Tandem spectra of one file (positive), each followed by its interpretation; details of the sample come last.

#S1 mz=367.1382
- faint (≤ 5 %): 185.0766
- moderate (5–20 %): 104.1071 [C5H14NO+ choline]
- intense (> 20 %): 124.9999 [C2H6O4P+] / 184.0735 [C5H15NO4P+ phosphocholine head group]
Result: [2M+H]+ of C5H14NO4P, probably Phosphocholine, C[N+](C)(C)CCOP(=O)([O-])O. This ion alone may not settle the call. Estimated probability 0.88. tR 12.9 min. CE 15.

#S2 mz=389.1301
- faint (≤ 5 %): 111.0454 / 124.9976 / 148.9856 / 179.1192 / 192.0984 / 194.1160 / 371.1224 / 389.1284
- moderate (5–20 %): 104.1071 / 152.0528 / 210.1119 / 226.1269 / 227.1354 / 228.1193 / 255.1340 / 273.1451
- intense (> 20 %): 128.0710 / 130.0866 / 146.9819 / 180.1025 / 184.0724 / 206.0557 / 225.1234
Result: Small ions: 130.0866 C6H12NO2+, 128.0710 C6H10NO2+, 104.1071 C5H14NO+. Commonly read as 104.1071 (choline), though other structures fit. Formula: undetermined. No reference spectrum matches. tR 12.9 min. CE 15.

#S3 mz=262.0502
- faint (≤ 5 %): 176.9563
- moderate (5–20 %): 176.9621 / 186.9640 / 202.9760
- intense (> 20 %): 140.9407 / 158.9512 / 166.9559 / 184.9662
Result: Reads as inorganic or metal-containing ion. Estimated probability 0.80. tR 13.0 min. CE 15.

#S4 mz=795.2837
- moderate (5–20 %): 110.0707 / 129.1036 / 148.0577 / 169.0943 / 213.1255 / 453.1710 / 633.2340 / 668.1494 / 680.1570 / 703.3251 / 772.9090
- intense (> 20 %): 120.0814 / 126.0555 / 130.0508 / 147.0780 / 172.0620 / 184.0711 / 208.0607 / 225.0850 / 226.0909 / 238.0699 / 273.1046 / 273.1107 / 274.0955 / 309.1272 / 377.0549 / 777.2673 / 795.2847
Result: Neutral losses: C6H10O5 to 633.2340. Small ions: 130.0508 C5H8NO3+, 126.0555 C6H8NO2+, 120.0814 C8H10N+, 110.0707 C5H8N3+. Commonly read as 120.0814 (phenylalanine immonium), though other structures fit. Formula: undetermined. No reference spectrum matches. tR 13.0 min. CE 15.

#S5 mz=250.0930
- moderate (5–20 %): 101.0669 / 103.9870 / 106.0665 / 108.0429 [C4H4N4+•] / 108.8514 / 116.0222 / 117.8759 / 119.0359 [C5H3N4+] / 123.0622 / 124.0366 / 127.9192 / 135.0531 / 137.0646 / 137.9721 / 143.1675 / 144.8931 / 145.0501 [C7H5N4+] / 150.8810 / 162.0767 [C7H8N5+] / 178.0972 [C9H12N3O+] / 190.0718 [C8H8N5O+] / 195.0678 / 208.2331 / 217.2006 / 223.2316
- intense (> 20 %): 134.0602 [C8H8NO+] / 136.0622 [C5H6N5+] / 250.0937 [C10H12N5O3+ precursor]
Result: Tentative composition C10H12N5O3+. Estimated probability 0.74. tR 13.1 min. CE 15.

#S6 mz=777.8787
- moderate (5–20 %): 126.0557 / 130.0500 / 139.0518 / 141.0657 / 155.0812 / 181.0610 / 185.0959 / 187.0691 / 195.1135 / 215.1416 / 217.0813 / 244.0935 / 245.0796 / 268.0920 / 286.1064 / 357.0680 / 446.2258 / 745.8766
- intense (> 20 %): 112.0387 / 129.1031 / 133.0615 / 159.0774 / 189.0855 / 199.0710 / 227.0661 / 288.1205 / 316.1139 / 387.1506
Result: Small ions: 141.0657 C6H9N2O2+, 130.0500 C5H8NO3+, 129.1031 C6H13N2O+, 126.0557 C6H8NO2+, 112.0387 C5H6NO2+. Formula: undetermined. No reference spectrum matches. The spectrum may be mixed. tR 13.1 min. CE 15.

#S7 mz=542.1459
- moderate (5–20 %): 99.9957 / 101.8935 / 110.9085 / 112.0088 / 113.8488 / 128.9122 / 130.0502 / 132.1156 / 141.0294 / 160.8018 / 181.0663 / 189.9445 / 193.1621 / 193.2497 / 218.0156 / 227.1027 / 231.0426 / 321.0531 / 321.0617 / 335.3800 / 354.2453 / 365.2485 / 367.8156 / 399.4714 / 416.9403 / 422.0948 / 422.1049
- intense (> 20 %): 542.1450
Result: Small ions: 141.0294 C5H5N2O3+, 130.0502 C5H8NO3+. Formula: undetermined. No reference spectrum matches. tR 13.1 min. CE 15.

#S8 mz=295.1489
- moderate (5–20 %): 100.0765 [C5H10NO+] / 110.0590 / 112.0754 [C6H10NO+] / 114.0528 / 114.0591 / 117.9329 / 119.0341 [C4H7O4+] / 126.0555 [C6H8NO2+] / 128.0701 [C6H10NO2+] / 148.0766 [C9H10NO+] / 150.0927 / 154.0834 / 158.0810 [C7H12NO3+] / 166.0869 [C9H12NO2+] / 193.0978 [C10H13N2O2+] / 193.1102 / 196.0962 [C10H14NO3+] / 214.1068 [C10H16NO4+] / 232.1146 / 243.1060 / 252.1949 / 259.1316 / 260.1072 / 260.1147
- intense (> 20 %): 116.0708 [C5H10NO2+] / 136.0614 [C4H10NO4+] / 198.1116 [C10H16NO3+] / 242.1009
Result: Tentative composition C11H23N2O7+. This scan alone may not settle the call. Estimated probability 0.78. tR 13.1 min. CE 15.
Chance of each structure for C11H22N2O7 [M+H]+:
NC(CCCNCC1(O)OCC(O)C(O)C1O)C(=O)O (4%)
NC(CCCNCC1(O)OC(CO)C(O)C1O)C(=O)O (in silico) (3%)
NC(CCCNCC(=O)C(O)C(O)C(O)CO)C(=O)O (in silico) (3%)
not listed (90%)

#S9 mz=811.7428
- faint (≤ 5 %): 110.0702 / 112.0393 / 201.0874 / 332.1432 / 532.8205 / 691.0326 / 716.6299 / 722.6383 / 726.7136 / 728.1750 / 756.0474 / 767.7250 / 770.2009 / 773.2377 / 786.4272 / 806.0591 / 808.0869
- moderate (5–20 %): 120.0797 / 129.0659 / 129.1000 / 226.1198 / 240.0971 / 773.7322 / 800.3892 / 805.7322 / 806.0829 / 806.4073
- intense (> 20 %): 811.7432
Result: Small ions: 129.0659 C5H9N2O2+, 112.0393 C5H6NO2+. Formula: undetermined. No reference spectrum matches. The spectrum may be mixed. tR 13.2 min. CE 15.

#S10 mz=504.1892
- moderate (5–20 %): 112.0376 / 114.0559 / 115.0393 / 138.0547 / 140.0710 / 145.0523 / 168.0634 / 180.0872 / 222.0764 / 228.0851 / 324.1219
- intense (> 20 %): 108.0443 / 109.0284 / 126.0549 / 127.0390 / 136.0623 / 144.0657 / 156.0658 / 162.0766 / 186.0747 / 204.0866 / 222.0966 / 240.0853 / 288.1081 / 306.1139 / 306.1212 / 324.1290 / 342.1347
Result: Neutral losses: C6H12O6 to 324.1290, C12H20O10 to 180.0872. Small ions: 156.0658 C7H10NO3+, 144.0657 C6H10NO3+, 140.0710 C7H10NO2+, 115.0393 C5H7O3+, 114.0559 C5H8NO2+. Formula: undetermined. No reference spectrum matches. tR 13.3 min. CE 15.

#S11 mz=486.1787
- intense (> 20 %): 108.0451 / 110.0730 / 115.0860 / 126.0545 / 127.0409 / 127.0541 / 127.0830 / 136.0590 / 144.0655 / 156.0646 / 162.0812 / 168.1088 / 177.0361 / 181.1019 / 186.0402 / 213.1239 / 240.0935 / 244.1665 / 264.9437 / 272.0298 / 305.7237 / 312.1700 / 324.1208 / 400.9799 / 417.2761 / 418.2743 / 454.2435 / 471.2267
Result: Small ions: 144.0655 C6H10NO3+, 127.0541 C10H7+, 115.0860 C5H11N2O+, 108.0451 C6H6NO+. Formula: undetermined. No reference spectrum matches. tR 13.3 min. CE 15.

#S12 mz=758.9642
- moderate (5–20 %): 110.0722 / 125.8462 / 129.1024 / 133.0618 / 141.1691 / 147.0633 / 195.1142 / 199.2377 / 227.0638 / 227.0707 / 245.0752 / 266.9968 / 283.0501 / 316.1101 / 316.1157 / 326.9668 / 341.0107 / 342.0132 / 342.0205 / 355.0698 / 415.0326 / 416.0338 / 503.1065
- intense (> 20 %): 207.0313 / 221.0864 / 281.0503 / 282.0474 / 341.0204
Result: Small ions: 129.1024 C6H13N2O+. Formula: undetermined. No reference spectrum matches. The spectrum may be mixed. tR 13.4 min. CE 15.

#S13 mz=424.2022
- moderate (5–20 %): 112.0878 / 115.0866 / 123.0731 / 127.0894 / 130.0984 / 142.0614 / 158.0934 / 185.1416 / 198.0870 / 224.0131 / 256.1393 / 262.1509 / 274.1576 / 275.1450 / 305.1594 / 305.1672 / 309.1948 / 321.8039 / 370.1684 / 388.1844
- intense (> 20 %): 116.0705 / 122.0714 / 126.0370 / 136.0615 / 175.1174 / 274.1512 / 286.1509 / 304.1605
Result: Neutral losses: C6H10O5 to 262.1509. Small ions: 116.0705 C5H10NO2+, 115.0866 C5H11N2O+. Formula: undetermined. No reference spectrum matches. tR 13.4 min. CE 15.

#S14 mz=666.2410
- moderate (5–20 %): 108.0455 / 109.0290 [C6H5O2+] / 115.0379 / 126.0559 [C6H8NO2+] / 145.0704 / 156.0669 / 163.0607 [C6H11O5+] / 180.0836 / 204.0861 [C8H14NO5+] / 228.0856 [C10H14NO5+] / 288.1114 / 342.1322 [C19H20NO5+] / 342.1412 [C12H24NO10+] / 468.1688 / 486.1756 / 486.1878 / 648.2294 / 648.2422 / 649.2252 / 666.2339
- intense (> 20 %): 127.0396 [C6H7O3+] / 144.0664 [C6H10NO3+] / 145.0497 [C6H9O4+] / 162.0758 [C6H12NO4+] / 288.1048 / 306.1177 [C12H20NO8+] / 324.1245 [C19H18NO4+] / 324.1337
Result: Tentative composition C24H44NO20+. Estimated probability 0.63. tR 13.7 min. CE 15.

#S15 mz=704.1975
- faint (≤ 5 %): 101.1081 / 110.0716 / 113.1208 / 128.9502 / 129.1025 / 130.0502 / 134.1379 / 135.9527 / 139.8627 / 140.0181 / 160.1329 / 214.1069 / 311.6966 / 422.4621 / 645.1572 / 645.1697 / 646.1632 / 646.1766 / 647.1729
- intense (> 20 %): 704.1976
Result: Small ions: 130.0502 C5H8NO3+, 129.1025 C6H13N2O+, 101.1081 C5H13N2+. Formula: undetermined. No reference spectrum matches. tR 13.7 min. CE 15.

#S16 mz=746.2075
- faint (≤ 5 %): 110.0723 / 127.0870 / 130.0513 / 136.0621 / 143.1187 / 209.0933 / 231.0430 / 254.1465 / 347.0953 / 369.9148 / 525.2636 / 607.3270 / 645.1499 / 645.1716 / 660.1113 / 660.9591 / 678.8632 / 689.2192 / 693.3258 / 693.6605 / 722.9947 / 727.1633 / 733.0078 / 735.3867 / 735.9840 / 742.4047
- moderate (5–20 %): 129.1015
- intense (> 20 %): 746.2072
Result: Small ions: 143.1187 C7H15N2O+, 127.0870 C6H11N2O+. Formula: undetermined. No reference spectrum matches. The spectrum may be mixed. tR 13.7 min. CE 15.

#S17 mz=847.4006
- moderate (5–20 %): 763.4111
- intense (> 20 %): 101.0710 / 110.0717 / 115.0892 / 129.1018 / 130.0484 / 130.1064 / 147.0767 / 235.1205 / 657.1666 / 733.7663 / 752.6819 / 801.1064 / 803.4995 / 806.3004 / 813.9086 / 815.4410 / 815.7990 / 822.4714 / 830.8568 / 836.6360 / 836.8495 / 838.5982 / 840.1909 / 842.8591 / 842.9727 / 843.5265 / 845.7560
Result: Small ions: 147.0767 C5H11N2O3+, 101.0710 C4H9N2O+. Formula: undetermined. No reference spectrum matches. The spectrum may be mixed. tR 13.8 min. CE 15.

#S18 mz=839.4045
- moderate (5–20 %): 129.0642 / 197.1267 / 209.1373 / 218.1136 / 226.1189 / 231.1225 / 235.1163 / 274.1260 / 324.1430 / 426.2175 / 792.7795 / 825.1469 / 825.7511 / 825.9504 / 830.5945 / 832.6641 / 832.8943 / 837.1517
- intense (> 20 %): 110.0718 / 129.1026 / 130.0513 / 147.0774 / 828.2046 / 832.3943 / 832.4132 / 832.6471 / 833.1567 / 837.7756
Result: Small ions: 129.1026 C6H13N2O+. Formula: undetermined. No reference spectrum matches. The spectrum may be mixed. tR 13.9 min. CE 15.

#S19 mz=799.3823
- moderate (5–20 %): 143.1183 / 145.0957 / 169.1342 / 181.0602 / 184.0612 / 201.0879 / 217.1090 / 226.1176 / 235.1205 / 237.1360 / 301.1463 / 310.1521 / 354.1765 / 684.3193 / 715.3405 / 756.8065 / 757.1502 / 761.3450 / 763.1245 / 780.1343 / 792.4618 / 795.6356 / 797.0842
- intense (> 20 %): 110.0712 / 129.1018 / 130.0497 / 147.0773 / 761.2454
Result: Small ions: 169.1342 C9H17N2O+, 143.1183 C7H15N2O+, 130.0497 C5H8NO3+, 110.0712 C5H8N3+. Commonly read as 110.0712 (histidine immonium), though other structures fit. Formula: undetermined. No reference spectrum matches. The spectrum may be mixed. tR 13.9 min. CE 15.

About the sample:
Instrument: Waters SYNAPT G2-S
